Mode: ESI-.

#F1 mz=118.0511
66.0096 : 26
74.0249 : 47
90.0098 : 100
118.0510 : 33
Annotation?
Ion formula C4H8NO3-; adduct and structure open. The spectrum may be mixed. RT 336 s. Collision energy 25.

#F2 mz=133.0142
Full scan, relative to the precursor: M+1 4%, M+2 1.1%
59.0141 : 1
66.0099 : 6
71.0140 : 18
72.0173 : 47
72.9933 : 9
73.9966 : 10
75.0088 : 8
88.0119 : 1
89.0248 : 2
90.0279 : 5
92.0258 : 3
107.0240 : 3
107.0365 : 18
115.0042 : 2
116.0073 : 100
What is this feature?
Ion formula C4H5O5-; adduct and structure open. Much of the strong signal is not assigned to this ion. RT 343 s. Collision energy 40.

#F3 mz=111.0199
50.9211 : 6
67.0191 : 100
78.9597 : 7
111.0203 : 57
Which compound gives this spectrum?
Likely formula C4H4N2O2 ([M-H]-, ion C4H3N2O2-). The spectrum may be mixed. RT 340 s. Collision energy 30.

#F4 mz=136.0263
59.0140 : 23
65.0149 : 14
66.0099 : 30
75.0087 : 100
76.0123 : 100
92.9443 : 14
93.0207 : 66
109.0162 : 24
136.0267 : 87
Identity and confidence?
Mass differences fit HNCO to 93.0207. Small ions: 75.0087 C2H3O3-, 59.0140 C2H3O2-. The spectrum may be mixed. RT 339 s. Collision energy 40.

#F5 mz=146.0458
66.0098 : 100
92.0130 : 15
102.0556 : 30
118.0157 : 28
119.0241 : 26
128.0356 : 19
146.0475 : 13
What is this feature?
Ion formula C5H8NO4-; adduct and structure open. The spectrum may be mixed. RT 336 s. Collision energy 50.

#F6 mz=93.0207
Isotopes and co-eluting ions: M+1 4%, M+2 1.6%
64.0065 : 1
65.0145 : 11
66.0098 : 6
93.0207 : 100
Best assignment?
Likely formula C3H2N4 ([M-H]-, ion C3HN4-). RT 338 s. Collision energy 40.

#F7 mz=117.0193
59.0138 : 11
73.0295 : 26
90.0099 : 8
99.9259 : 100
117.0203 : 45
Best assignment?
Ion formula C4H5O4-; adduct and structure open. The spectrum may be mixed. RT 336 s. Collision energy 50.

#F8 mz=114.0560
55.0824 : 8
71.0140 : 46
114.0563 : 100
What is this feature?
Likely formula C5H9NO2 ([M-H]-, ion C5H8NO2-). This scan alone may not settle the call. RT 337 s. Collision energy 40.
Ranked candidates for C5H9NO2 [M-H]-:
  1-methylazetidine-2-carboxylic acid, CN1CCC1C(=O)O (12%)
  2-(ethenylamino)propanoic acid, C=CNC(C)C(=O)O (5%)
  3-aminocyclobutane-1-carboxylic acid, NC1CC(C(=O)O)C1 (5%)
  2-aminocyclobutane-1-carboxylic acid, NC1CCC1C(=O)O (4%)
  4-methylazetidine-2-carboxylic acid, CC1CC(C(=O)O)N1 (4%)
  something else (70%)
Annotated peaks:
  71.0140 = C3H3O2-
  114.0563 = C5H8NO2- precursor

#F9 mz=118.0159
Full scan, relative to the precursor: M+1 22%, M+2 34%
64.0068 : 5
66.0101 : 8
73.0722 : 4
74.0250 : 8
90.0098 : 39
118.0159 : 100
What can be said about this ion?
Mass differences fit CO2 to 74.0250. Small ions: 74.0250 C2H4NO2-. Often a marker: 74.0250 (glycinate); isomers are possible. RT 338 s. Collision energy 40.

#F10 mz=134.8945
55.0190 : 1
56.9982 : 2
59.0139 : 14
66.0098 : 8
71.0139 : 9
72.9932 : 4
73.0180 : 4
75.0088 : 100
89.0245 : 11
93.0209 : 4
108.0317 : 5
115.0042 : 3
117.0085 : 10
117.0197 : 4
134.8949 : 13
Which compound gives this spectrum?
Unassigned. The spectrum may be mixed. RT 340 s. Collision energy 40.

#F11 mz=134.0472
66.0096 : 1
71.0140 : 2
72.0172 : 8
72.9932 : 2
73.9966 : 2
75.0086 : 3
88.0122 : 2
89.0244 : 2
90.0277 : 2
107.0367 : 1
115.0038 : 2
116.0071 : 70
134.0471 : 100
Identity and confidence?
Ion formula probably C5H4N5-. The spectrum may be mixed. RT 337 s. Collision energy 10.

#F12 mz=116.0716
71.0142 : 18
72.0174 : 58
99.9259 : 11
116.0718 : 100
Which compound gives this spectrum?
Likely formula C5H11NO2 ([M-H]-, ion C5H10NO2-). The spectrum may be mixed. RT 343 s. Collision energy 30.

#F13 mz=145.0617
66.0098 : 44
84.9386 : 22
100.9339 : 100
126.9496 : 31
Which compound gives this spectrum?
Ion formula probably C5H9N2O3-. This scan alone may not settle the call. The spectrum may be mixed. RT 345 s. Collision energy 30.

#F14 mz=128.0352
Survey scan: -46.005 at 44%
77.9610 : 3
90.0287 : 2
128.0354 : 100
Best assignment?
Ion formula C5H6NO3-; adduct and structure open. This scan alone may not settle the call. RT 336 s. Collision energy 20.

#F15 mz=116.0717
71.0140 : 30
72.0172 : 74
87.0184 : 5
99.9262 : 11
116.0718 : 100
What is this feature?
Likely formula C5H11NO2 ([M-H]-, ion C5H10NO2-). The spectrum may be mixed. RT 338 s. Collision energy 30.

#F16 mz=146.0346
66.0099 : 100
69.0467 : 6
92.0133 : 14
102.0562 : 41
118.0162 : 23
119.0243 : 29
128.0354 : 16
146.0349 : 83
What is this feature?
Ion formula probably C7H4N3O-. RT 339 s. Collision energy 40.

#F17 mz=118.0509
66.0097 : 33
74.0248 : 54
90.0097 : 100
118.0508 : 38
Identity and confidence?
Ion formula C4H8NO3-; adduct and structure open. The spectrum may be mixed. RT 342 s. Collision energy 25.

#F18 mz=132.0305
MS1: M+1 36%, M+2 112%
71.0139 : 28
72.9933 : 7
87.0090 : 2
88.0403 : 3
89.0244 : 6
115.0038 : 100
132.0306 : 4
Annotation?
Mass differences fit NH3 to 115.0038. Small ions: 115.0038 C4H3O4-, 89.0244 C3H5O3-, 72.9933 C2HO3-, 71.0139 C3H3O2-. RT 338 s. Collision energy 20.

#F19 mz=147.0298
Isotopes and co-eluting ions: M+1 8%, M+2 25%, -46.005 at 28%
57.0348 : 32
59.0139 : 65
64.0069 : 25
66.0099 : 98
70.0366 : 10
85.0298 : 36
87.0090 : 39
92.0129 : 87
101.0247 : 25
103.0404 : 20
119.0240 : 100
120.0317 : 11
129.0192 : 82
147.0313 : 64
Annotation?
Ion formula C5H7O5-; adduct and structure open. RT 336 s. Collision energy 40.

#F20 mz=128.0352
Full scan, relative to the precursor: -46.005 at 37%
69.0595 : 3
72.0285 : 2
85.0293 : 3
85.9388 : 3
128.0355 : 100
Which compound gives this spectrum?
Ion formula C5H6NO3-; adduct and structure open. RT 342 s. Collision energy 20.

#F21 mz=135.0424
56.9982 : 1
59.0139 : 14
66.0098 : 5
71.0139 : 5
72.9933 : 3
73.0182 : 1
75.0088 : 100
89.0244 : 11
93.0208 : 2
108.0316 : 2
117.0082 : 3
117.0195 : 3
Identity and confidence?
Ion formula probably C4H3N6-. This spectrum alone may not be enough to confirm it. Much of the strong signal is not assigned to this ion. The spectrum may be mixed. RT 337 s. Collision energy 40.

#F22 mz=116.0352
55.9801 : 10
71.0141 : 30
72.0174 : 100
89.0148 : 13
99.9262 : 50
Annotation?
Ion formula probably C4H6NO3-. The spectrum may be mixed. RT 342 s. Collision energy 40.

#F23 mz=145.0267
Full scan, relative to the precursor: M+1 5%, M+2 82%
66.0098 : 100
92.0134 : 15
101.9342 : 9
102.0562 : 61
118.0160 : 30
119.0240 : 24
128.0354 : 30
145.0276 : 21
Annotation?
Ion formula C5HN6-; adduct and structure open. This scan alone may not settle the call. RT 345 s. Collision energy 40.

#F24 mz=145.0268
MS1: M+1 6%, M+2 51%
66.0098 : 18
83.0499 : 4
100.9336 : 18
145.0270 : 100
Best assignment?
Ion formula C5HN6-; adduct and structure open. This scan alone may not settle the call. RT 339 s. Collision energy 40.

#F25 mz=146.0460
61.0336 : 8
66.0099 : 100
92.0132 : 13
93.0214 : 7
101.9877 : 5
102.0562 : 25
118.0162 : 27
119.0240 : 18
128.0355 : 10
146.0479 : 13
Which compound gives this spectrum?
Ion formula C5H8NO4-; adduct and structure open. The spectrum may be mixed. RT 341 s. Collision energy 50.

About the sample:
Instrument: Thermo Orbitrap Exploris 120
Preparation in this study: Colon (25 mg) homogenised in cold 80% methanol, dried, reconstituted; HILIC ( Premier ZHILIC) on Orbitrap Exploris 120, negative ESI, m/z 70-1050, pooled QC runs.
Run type: pooled QC
Sample: chromatography: HILIC; Premier ZHILIC column (2.1 × 100 mm, 1.7 μm); material: Colon
Project: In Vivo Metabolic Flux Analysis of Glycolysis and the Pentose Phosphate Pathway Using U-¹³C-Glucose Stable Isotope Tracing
